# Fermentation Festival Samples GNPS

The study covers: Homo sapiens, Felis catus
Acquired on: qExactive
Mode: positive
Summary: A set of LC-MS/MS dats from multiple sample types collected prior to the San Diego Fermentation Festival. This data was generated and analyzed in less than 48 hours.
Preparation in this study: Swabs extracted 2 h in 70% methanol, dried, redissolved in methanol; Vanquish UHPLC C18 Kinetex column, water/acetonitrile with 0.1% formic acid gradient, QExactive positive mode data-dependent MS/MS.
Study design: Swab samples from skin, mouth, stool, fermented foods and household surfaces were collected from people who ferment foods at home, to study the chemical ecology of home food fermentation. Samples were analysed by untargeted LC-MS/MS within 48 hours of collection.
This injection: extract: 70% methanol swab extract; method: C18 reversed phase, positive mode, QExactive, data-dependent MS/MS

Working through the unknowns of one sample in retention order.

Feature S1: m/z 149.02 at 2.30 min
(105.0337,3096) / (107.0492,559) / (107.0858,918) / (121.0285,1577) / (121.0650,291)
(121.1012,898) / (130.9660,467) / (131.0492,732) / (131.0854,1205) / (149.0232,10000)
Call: Unassigned.

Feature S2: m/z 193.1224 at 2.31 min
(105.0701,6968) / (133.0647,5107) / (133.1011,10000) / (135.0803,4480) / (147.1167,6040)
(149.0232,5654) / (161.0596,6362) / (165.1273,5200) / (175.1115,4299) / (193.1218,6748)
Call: Small ions: 165.1273 C11H17O+, 147.1167 C11H15+, 135.0803 C9H11O+, 133.1011 C10H13+, 105.0701 C8H9+.

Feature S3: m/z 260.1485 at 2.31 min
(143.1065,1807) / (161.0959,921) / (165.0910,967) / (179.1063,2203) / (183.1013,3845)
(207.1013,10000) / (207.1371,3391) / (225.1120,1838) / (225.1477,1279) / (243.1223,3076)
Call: Small ions: 143.1065 C8H15O2+.

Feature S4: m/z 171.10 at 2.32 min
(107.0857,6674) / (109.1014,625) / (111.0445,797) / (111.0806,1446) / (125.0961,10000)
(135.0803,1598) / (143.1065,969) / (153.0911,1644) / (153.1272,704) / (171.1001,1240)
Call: Small ions: 153.0911 C9H13O2+, 143.1065 C8H15O2+, 125.0961 C8H13O+, 111.0806 C7H11O+, 111.0445 C6H7O2+, 109.1014 C8H13+, 107.0857 C8H11+.

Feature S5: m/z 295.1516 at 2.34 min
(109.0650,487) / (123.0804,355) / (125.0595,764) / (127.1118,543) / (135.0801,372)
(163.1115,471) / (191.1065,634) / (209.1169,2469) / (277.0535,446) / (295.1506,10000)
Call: Small ions: 127.1118 C8H15O+, 125.0595 C7H9O2+, 123.0804 C8H11O+, 109.0650 C7H9O+.

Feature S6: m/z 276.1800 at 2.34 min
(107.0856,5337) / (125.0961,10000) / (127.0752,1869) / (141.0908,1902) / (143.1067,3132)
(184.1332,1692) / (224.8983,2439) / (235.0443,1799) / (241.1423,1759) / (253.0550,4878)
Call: Small ions: 143.1067 C8H15O2+, 141.0908 C8H13O2+, 127.0752 C7H11O2+, 125.0961 C8H13O+, 107.0856 C8H11+.

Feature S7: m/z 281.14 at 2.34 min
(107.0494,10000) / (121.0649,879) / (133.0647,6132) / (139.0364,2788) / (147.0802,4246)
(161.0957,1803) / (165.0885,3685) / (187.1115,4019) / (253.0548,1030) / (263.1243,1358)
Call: Small ions: 121.0649 C8H9O+, 107.0494 C7H7O+.

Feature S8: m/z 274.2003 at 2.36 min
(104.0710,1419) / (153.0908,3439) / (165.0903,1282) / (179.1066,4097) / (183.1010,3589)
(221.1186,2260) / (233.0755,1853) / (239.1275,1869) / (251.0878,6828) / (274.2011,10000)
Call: Small ions: 104.0710 C4H10NO2+.

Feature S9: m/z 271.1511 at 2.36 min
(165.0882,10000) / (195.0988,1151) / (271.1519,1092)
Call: Unassigned.

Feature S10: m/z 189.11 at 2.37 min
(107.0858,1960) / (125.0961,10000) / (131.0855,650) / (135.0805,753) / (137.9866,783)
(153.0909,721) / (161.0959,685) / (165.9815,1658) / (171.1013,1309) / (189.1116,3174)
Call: Small ions: 171.1013 C9H15O3+.

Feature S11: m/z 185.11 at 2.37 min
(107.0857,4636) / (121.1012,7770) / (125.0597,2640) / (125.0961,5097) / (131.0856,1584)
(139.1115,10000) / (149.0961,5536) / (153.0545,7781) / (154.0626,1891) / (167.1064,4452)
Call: Small ions: 121.1012 C9H13+, 107.0857 C8H11+.

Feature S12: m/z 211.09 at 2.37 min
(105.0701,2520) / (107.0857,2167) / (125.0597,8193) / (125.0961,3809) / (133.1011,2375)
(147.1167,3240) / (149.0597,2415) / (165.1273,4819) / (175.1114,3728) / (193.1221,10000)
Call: Small ions: 147.1167 C11H15+, 133.1011 C10H13+, 125.0961 C8H13O+, 107.0857 C8H11+, 105.0701 C8H9+.

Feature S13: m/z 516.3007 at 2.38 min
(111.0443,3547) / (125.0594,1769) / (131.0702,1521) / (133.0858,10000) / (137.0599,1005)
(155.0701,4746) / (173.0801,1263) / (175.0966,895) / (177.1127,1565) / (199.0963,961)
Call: Small ions: 155.0701 C8H11O3+, 137.0599 C8H9O2+, 133.0858 C6H13O3+, 131.0702 C6H11O3+, 125.0594 C7H9O2+, 111.0443 C6H7O2+.

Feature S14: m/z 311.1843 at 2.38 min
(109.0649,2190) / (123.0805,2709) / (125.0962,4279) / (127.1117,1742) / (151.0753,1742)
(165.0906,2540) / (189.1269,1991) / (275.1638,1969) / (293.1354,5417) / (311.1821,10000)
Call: Small ions: 127.1117 C8H15O+, 125.0962 C8H13O+, 123.0805 C8H11O+, 109.0649 C7H9O+.

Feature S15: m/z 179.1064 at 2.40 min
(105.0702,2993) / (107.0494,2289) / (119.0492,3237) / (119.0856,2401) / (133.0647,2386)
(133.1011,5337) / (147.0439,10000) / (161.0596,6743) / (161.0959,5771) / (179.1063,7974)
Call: Small ions: 133.1011 C10H13+, 119.0856 C9H11+, 107.0494 C7H7O+, 105.0702 C8H9+.

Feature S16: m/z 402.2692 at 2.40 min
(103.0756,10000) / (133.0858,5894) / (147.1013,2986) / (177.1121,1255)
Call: Small ions: 147.1013 C7H15O3+, 133.0858 C6H13O3+, 103.0756 C5H11O2+.

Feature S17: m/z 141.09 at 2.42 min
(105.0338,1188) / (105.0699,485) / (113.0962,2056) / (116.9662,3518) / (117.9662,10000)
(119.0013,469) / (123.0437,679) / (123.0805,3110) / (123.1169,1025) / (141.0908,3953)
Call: Small ions: 123.0805 C8H11O+, 113.0962 C7H13O+.

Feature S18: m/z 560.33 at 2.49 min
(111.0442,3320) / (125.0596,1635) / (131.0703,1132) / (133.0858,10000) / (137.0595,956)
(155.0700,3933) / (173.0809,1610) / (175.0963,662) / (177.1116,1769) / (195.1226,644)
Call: Small ions: 155.0700 C8H11O3+, 133.0858 C6H13O3+, 131.0703 C6H11O3+, 125.0596 C7H9O2+, 111.0442 C6H7O2+.

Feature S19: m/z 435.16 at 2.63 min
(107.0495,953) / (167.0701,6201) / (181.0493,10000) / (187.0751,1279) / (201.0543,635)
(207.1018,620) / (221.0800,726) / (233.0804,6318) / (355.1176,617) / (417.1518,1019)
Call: Small ions: 107.0495 C7H7O+.

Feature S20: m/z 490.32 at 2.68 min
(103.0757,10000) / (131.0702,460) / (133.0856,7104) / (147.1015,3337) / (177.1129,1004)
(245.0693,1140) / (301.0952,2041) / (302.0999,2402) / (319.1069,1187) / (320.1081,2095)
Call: Small ions: 147.1015 C7H15O3+, 133.0856 C6H13O3+, 103.0757 C5H11O2+.

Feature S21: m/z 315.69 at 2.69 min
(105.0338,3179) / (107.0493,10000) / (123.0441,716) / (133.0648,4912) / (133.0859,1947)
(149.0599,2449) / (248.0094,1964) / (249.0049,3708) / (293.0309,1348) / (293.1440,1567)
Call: Small ions: 107.0493 C7H7O+.

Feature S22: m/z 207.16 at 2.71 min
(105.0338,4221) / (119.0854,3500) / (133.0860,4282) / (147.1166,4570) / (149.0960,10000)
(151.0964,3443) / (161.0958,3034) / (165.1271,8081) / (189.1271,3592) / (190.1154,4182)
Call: Small ions: 165.1271 C11H17O+, 151.0964 C6H15O4+, 149.0960 C10H13O+, 147.1166 C11H15+, 133.0860 C6H13O3+.

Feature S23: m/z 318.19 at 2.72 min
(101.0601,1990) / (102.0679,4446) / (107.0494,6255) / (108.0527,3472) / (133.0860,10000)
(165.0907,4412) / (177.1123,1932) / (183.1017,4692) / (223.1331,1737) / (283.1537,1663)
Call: Small ions: 133.0860 C6H13O3+, 107.0494 C7H7O+, 101.0601 C5H9O2+.

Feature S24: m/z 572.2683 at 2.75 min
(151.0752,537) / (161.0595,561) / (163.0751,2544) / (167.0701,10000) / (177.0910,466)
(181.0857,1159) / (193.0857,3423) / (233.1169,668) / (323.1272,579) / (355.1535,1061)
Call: Unassigned.

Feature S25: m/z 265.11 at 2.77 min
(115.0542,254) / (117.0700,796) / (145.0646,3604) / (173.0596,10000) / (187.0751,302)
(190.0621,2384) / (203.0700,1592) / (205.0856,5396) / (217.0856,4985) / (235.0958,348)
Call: Likely calcium adduct ion: CaC11H19N3O2+. Confidence 0.63.

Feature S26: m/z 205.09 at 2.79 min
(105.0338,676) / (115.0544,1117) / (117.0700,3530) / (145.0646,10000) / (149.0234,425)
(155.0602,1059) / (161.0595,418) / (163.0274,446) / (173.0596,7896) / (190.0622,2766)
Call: Likely calcium adduct ion: CaC11H17O+. Confidence 0.55.

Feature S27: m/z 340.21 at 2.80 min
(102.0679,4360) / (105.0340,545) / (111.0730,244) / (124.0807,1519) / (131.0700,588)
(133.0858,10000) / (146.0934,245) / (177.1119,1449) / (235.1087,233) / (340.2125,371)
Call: Small ions: 133.0858 C6H13O3+, 131.0700 C6H11O3+.

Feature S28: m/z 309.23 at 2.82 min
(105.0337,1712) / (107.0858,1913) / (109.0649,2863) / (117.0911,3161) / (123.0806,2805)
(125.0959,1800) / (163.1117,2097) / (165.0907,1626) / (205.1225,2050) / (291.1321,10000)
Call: Small ions: 117.0911 C6H13O2+, 109.0649 C7H9O+, 107.0858 C8H11+.

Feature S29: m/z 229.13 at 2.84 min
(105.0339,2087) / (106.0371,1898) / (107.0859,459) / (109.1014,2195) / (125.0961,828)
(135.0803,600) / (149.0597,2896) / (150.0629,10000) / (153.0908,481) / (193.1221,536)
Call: Small ions: 135.0803 C9H11O+, 125.0961 C8H13O+, 109.1014 C8H13+.

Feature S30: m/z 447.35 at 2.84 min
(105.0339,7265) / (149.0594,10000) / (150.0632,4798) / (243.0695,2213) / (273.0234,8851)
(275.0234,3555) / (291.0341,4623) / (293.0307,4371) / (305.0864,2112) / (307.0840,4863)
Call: No annotation.

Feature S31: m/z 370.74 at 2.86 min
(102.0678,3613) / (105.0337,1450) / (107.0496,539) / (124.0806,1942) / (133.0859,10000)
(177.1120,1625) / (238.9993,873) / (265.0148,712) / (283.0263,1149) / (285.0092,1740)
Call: Small ions: 133.0859 C6H13O3+, 107.0496 C7H7O+.

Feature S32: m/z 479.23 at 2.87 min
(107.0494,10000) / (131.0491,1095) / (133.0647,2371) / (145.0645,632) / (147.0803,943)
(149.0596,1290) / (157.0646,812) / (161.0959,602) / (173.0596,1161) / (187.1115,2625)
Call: Small ions: 107.0494 C7H7O+.

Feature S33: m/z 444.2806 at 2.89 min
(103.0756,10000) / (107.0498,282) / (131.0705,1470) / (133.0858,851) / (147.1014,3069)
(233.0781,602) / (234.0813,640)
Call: Small ions: 147.1014 C7H15O3+, 133.0858 C6H13O3+, 131.0705 C6H11O3+, 103.0756 C5H11O2+.

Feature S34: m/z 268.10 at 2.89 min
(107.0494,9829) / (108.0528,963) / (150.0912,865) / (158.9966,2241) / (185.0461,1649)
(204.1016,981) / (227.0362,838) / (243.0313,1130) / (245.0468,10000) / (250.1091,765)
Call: Likely calcium adduct ion: CaC7H22N3O3S+. Confidence 0.55.
